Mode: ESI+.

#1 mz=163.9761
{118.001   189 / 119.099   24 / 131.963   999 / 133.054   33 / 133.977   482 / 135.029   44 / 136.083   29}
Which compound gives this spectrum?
Reads as inorganic or metal-containing ion. This scan alone may not settle the call. (p = 0.69). RT = 19.1 min

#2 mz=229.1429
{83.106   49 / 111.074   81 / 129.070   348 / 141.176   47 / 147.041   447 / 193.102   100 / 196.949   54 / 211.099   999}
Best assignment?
Best ion formula, uncertain: C12H21O4+. This scan alone may not settle the call. Some main peaks are unassigned, so the spectrum may be mixed. RT = 19.1 min

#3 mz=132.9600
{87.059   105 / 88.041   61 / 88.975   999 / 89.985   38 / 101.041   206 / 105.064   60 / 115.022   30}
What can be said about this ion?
Reads as inorganic or metal-containing ion. This scan alone may not settle the call. (p = 0.78). RT = 19.1 min

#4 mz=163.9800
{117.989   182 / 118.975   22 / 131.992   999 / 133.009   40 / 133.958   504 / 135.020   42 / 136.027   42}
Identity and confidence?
Likely chromium adduct ion: CrC5H6NO2+. This scan alone may not settle the call. (p = 0.69). RT = 19.1 min

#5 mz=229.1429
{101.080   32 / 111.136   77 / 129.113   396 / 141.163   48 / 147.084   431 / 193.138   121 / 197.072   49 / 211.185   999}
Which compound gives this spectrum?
Best ion formula, uncertain: C12H21O4+. This scan alone may not settle the call. Some main peaks are unassigned, so the spectrum may be mixed. RT = 19.2 min

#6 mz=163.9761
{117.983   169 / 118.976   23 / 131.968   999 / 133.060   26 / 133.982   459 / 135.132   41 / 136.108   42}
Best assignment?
Reads as inorganic or metal-containing ion. This scan alone may not settle the call. (p = 0.71). RT = 19.2 min

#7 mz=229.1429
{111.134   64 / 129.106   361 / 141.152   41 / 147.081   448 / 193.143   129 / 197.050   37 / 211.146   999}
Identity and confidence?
Best ion formula, uncertain: C12H21O4+. This scan alone may not settle the call. Some main peaks are unassigned, so the spectrum may be mixed. RT = 19.2 min

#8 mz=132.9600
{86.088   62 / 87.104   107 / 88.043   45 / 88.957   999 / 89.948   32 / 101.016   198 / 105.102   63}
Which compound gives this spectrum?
Reads as inorganic or metal-containing ion. This scan alone may not settle the call. (p = 0.78). RT = 19.2 min

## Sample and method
Sample origin: Homo sapiens
MS platform: LTQ Orbitrap Velos (Thermo Scientific)
Run details: material: maternal plasma
Dataset: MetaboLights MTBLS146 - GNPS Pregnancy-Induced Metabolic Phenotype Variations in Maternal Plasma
